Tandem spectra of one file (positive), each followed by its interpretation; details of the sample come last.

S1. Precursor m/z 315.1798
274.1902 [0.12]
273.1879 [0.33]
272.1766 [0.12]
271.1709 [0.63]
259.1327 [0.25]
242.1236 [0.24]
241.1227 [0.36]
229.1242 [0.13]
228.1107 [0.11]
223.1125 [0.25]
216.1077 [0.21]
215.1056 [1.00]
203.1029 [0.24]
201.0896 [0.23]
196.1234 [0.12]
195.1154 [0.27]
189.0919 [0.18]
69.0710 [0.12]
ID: Reads as calcium adduct ion (CaC15H31O4+). (p = 0.68). RT 13.7 min.

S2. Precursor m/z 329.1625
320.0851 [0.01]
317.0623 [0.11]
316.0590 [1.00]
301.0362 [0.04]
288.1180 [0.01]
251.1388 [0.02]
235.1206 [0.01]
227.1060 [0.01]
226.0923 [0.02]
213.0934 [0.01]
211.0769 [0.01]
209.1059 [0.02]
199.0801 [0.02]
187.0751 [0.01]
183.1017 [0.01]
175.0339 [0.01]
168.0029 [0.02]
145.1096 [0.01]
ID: Likely metal adduct ion. (p = 0.53). RT 9.8 min.

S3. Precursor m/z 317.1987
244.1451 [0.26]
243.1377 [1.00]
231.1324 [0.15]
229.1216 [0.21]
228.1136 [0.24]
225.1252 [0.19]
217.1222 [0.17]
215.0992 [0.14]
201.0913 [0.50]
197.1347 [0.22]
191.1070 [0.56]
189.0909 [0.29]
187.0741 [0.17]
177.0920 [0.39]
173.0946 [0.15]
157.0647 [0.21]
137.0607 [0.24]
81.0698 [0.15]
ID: Reads as calcium adduct ion (CaC11H32N3O3Na+). (p = 0.64). RT 11.5 min.

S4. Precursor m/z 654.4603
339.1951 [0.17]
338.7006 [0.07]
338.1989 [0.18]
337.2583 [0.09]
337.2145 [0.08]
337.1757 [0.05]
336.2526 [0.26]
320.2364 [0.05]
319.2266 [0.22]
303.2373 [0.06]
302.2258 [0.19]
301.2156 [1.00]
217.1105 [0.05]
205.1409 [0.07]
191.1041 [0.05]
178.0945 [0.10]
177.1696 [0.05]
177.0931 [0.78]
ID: Ion formula probably C36H64NO9+. (p = 0.54). RT 14.2 min.

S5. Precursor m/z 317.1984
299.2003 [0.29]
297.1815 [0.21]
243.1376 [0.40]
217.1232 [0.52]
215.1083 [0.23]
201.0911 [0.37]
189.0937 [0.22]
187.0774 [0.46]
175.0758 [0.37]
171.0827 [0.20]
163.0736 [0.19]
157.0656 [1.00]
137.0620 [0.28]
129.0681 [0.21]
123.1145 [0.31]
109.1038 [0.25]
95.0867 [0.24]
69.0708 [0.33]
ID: Reads as calcium adduct ion (CaC11H32N3O3Na+). (p = 0.64). RT 13.3 min.

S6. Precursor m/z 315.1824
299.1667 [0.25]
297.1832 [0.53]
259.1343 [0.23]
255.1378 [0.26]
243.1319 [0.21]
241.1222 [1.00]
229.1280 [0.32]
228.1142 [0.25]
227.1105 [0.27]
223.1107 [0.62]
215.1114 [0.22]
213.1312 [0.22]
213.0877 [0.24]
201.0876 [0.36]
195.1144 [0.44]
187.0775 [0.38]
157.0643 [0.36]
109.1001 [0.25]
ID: Reads as calcium adduct ion (CaC13H32O4Na+). (p = 0.67). RT 13.0 min.

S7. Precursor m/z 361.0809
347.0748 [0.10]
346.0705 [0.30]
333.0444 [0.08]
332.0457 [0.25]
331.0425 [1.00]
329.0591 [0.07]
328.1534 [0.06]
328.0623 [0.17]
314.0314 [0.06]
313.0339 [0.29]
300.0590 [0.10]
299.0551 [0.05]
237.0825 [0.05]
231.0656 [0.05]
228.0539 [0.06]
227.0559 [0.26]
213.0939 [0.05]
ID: Likely metal adduct ion. (p = 0.64). RT 10.4 min.

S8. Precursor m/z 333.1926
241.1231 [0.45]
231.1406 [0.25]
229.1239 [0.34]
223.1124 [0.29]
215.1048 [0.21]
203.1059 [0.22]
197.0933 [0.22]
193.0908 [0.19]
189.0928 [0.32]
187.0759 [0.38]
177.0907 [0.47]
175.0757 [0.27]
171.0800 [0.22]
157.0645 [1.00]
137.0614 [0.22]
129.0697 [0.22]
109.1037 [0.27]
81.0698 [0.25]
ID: Reads as calcium adduct ion (CaC15H33O5+). (p = 0.60). RT 8.4 min.

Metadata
Organism or sample type: Eremophila duttonii
MS platform: micrOTOF-Q II
Preparation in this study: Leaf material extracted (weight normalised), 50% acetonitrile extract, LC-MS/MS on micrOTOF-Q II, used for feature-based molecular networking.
Study design: Leaf extracts of 291 species and subspecies of the plant tribe Myoporeae, mainly Eremophila, were profiled by untargeted LC-MS/MS to build a molecular network of chemical diversity. Samples are grouped by phylogenetic clade, leaf traits, pollination, distribution and traditional use. Pooled QC samples are included.
This injection: phylogenetic clade: h; setting: eremean; material: leaf extract
Title: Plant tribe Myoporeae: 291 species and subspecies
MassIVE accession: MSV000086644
